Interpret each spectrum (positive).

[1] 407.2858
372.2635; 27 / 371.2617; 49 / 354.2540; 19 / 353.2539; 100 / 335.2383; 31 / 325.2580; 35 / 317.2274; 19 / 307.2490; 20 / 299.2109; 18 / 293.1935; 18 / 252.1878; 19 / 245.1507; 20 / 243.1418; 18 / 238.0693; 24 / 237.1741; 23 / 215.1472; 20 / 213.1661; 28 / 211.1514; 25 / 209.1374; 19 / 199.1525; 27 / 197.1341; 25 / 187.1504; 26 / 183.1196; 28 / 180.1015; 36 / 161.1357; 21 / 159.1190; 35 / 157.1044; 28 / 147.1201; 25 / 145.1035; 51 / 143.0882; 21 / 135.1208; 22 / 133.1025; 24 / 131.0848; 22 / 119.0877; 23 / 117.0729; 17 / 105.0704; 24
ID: Losses from the precursor: 2 H2O to 371.2617, 3 H2O to 353.2539. Fragments with one fitting formula: 105.0704 C8H9+. Eluted at 5.9 min.

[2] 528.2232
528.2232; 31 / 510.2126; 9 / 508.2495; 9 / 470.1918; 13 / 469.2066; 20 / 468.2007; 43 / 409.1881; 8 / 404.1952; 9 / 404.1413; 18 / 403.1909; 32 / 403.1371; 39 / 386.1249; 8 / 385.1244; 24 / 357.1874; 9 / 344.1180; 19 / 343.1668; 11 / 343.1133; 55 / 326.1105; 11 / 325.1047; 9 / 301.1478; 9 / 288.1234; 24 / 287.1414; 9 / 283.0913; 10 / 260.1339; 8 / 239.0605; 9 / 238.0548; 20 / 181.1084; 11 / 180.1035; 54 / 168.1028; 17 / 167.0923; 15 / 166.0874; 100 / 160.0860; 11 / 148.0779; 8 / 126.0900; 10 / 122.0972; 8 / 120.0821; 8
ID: Losses from the precursor: C2H4O2 to 468.2007. Fragments with one fitting formula: 166.0874 C9H12NO2+, 122.0972 C8H12N+, 120.0821 C8H10N+. Eluted at 6.1 min.

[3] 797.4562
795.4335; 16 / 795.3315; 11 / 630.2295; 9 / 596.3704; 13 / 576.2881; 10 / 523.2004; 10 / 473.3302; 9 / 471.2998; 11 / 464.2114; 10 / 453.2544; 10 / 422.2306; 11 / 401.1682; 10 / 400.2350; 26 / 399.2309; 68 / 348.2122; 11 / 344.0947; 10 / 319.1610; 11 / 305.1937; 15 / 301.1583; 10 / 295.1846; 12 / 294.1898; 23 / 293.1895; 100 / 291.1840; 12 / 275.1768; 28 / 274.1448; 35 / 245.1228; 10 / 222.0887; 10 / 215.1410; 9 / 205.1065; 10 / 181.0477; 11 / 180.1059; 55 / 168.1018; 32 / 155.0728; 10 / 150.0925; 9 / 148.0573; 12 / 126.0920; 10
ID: The ion at 399.2309 would be the monomer if this is a proton-bound dimer. Fragments with one fitting formula: 150.0925 C9H12NO+, 126.0920 C7H12NO+. Eluted at 6.1 min.

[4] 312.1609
312.1620; 11 "C19H22NO3+ precursor" / 294.1524; 6 / 258.1308; 8 / 254.1383; 7 / 241.1318; 6 / 215.1986; 6 / 204.1157; 6 / 200.1677; 6 / 199.1095; 6 / 195.0654; 9 / 179.0790; 8 / 177.1038; 7 / 169.1054; 9 / 165.1079; 12 / 164.1076; 57 "C10H14NO+" / 162.0883; 6 / 158.1044; 7 / 149.0587; 35 "C9H9O2+" / 149.0259; 7 / 148.0782; 10 / 147.0786; 32 / 145.0681; 10 / 137.1610; 7 / 135.0811; 6 "C9H11O+" / 133.1009; 6 "C10H13+" / 123.0831; 6 / 122.0683; 16 / 121.0658; 100 "C8H9O+" / 119.0836; 8 / 110.0736; 9 / 107.0505; 66 / 107.0294; 6 / 105.0717; 6 / 103.0531; 10 / 91.0574; 7 / 68.9055; 5
ID: Ion C19H22NO3+, likely [M+H]+ of C19H21NO3; structure open. This scan alone may not settle the call. Eluted at 6.3 min.

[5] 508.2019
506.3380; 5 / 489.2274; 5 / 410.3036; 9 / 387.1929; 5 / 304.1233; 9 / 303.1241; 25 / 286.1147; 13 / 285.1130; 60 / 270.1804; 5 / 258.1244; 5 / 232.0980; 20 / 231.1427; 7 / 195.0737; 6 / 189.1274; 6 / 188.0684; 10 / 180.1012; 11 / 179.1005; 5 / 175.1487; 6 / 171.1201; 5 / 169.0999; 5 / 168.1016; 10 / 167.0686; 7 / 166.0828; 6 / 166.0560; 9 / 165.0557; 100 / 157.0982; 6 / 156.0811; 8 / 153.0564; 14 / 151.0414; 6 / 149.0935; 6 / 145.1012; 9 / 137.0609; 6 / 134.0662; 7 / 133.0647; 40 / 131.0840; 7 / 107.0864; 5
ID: Fragments with one fitting formula: 156.0811 C11H10N+, 145.1012 C11H13+, 137.0609 C8H9O2+, 107.0864 C8H11+. Eluted at 6.4 min.

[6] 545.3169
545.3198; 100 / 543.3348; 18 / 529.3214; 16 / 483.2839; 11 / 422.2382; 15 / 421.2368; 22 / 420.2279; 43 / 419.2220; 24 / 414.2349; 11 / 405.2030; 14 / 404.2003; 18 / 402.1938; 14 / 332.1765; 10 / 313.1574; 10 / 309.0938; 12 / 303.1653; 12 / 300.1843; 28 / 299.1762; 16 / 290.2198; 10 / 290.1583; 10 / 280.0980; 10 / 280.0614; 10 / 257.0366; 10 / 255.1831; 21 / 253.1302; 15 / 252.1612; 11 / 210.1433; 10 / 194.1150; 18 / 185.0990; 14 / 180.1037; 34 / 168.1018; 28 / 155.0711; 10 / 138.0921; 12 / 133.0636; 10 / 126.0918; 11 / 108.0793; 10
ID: Fragments with one fitting formula: 155.0711 C8H11O3+, 138.0921 C8H12NO+. Eluted at 6.5 min.

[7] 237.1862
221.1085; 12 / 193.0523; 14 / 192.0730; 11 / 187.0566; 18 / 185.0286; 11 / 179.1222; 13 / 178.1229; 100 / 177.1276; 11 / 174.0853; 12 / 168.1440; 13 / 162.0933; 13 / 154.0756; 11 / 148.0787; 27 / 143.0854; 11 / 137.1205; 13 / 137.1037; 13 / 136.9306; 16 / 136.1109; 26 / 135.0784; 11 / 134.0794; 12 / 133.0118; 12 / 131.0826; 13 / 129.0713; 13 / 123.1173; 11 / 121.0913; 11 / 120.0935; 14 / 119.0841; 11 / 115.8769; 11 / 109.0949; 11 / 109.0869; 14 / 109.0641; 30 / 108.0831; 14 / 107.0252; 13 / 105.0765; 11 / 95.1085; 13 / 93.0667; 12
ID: Ion formula probably C15H25O2+. Some main peaks are unassigned, so the spectrum may be mixed. Eluted at 6.6 min.

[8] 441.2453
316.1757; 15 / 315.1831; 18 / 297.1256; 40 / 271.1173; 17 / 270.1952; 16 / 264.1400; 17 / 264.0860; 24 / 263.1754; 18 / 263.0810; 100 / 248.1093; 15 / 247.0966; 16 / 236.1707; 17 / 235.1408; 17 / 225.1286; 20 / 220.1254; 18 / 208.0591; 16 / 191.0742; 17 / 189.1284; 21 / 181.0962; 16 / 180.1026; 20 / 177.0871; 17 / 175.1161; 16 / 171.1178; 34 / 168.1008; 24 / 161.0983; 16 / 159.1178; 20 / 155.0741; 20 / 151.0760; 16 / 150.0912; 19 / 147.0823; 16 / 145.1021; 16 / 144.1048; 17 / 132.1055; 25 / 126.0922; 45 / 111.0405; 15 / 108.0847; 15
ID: Fragments with one fitting formula: 171.1178 C13H15+, 159.1178 C12H15+, 145.1021 C11H13+, 126.0922 C7H12NO+. Eluted at 6.9 min.

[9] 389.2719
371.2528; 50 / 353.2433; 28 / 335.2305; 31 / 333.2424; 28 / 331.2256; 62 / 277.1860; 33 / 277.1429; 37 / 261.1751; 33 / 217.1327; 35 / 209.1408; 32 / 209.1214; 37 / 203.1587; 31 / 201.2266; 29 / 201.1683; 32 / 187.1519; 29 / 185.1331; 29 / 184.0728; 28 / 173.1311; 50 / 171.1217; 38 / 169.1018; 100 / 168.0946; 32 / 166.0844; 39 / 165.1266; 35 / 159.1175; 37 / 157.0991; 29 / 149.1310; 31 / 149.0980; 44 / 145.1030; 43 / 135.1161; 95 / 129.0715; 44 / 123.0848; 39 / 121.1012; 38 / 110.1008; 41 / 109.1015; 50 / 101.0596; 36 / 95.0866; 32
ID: Fragments with one fitting formula: 169.1018 C13H13+, 159.1175 C12H15+, 121.1012 C9H13+, 109.1015 C8H13+, 95.0866 C7H11+. Eluted at 7.2 min.

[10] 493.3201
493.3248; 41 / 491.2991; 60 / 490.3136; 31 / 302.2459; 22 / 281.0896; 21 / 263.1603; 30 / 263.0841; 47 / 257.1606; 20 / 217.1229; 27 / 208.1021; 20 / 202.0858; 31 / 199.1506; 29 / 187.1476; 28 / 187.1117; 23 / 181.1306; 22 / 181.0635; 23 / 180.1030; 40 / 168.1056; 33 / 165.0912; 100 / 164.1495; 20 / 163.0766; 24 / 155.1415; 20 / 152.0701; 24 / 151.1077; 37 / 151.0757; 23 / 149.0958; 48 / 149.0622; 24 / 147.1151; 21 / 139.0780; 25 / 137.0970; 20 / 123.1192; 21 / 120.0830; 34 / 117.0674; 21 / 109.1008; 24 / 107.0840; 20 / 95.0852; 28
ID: Fragments with one fitting formula: 137.0970 C9H13O+, 109.1008 C8H13+, 95.0852 C7H11+. Eluted at 7.3 min.

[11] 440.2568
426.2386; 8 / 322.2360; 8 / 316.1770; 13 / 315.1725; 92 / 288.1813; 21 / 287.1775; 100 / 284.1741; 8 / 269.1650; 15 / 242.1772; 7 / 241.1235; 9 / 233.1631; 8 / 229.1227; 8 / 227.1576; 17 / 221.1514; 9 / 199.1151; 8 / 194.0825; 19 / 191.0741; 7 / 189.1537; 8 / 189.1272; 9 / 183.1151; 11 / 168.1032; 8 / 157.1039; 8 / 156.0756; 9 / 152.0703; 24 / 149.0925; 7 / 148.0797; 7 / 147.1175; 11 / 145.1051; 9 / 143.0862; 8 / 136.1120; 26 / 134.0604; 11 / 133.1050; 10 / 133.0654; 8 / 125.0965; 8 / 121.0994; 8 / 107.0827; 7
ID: Fragments with one fitting formula: 168.1032 C9H14NO2+, 147.1175 C11H15+, 143.0862 C11H11+, 136.1120 C9H14N+. Eluted at 7.3 min.

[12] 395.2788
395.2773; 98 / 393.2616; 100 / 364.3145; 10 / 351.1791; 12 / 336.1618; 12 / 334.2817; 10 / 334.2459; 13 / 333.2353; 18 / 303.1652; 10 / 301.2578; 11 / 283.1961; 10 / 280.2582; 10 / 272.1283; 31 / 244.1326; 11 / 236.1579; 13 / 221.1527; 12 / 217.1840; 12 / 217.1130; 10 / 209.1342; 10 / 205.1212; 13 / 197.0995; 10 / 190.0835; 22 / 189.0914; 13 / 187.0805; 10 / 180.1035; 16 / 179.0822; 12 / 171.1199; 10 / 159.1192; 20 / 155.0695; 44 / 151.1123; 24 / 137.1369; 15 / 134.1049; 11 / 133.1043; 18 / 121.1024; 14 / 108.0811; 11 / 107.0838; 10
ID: Fragments with one fitting formula: 121.1024 C9H13+, 108.0811 C7H10N+. Eluted at 7.3 min.

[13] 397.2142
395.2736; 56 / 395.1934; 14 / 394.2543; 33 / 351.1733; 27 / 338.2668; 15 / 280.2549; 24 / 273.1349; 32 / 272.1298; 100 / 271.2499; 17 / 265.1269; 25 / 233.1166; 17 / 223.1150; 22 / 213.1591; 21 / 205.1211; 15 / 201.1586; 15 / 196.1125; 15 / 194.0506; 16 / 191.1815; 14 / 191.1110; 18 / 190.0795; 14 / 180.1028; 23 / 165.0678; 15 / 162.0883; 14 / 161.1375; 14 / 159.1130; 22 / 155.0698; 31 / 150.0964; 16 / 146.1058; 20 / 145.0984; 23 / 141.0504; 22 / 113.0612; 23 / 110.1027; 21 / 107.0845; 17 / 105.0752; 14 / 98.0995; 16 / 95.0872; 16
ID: Ion formula probably C23H29N2O4+. Some main peaks are unassigned, so the spectrum may be mixed. Eluted at 7.5 min.

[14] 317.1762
317.1751; 54 "C19H25O4+ precursor" / 315.0842; 6 / 299.1606; 10 / 256.0735; 6 / 219.1019; 18 "C13H15O3+" / 215.1786; 6 "C16H23+" / 203.0755; 7 / 202.1124; 8 / 191.1117; 6 / 180.1054; 6 / 180.0720; 17 / 179.0705; 100 "C10H11O3+" / 175.1470; 7 "C13H19+" / 175.1116; 13 "C12H15O+" / 175.0751; 10 "C11H11O2+" / 163.0757; 14 "C10H11O2+" / 162.0998; 10 / 162.0671; 33 "C10H10O2+•" / 161.0631; 15 / 159.0805; 7 "C11H11O+" / 152.0754; 8 / 151.0764; 35 "C9H11O2+" / 149.0599; 7 "C9H9O2+" / 147.1146; 7 / 147.0816; 6 "C10H11O+" / 137.0978; 7 / 135.0823; 12 / 134.0724; 37 "C9H10O+•" / 133.0649; 65 "C9H9O+" / 131.0869; 10 / 119.0855; 10 "C9H11+" / 119.0503; 8 "C8H7O+" / 109.1015; 7 "C8H13+" / 106.0717; 7 / 105.0704; 14 "C8H9+" / 103.0526; 8
ID: Ion C19H25O4+, likely [M+H]+ of C19H24O4; structure open. Eluted at 7.7 min.

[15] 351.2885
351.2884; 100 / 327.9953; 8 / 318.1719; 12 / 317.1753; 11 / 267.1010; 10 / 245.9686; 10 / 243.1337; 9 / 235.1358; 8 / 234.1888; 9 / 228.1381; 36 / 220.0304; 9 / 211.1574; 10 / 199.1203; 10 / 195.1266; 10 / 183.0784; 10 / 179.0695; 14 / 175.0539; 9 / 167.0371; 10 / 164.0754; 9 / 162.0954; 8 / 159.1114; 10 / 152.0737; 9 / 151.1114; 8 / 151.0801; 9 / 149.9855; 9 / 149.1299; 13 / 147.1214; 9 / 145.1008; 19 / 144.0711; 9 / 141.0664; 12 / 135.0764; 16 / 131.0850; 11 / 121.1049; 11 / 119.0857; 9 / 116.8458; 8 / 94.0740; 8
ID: Fragments with one fitting formula: 145.1008 C11H13+, 119.0857 C9H11+. Eluted at 7.8 min.

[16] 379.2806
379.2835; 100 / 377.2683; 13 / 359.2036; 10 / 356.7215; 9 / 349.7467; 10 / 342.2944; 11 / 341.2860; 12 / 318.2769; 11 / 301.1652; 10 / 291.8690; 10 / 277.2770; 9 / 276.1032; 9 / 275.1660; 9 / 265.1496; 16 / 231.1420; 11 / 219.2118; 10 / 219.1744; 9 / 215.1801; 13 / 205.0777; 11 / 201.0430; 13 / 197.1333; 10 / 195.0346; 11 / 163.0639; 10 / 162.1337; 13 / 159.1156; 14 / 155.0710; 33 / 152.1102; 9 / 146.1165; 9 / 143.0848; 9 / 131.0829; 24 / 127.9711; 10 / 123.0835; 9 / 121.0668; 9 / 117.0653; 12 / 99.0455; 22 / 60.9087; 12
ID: Fragments with one fitting formula: 155.0710 C8H11O3+, 117.0653 C4H9N2O2+. Eluted at 8.2 min.

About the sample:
Organism or sample type: Homo sapiens
Acquired on: maXis
Study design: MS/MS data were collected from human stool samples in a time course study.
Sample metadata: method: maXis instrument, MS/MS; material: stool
Data set: Human Stool Study from Human Stool
Keywords: Human, Time Course, Stool
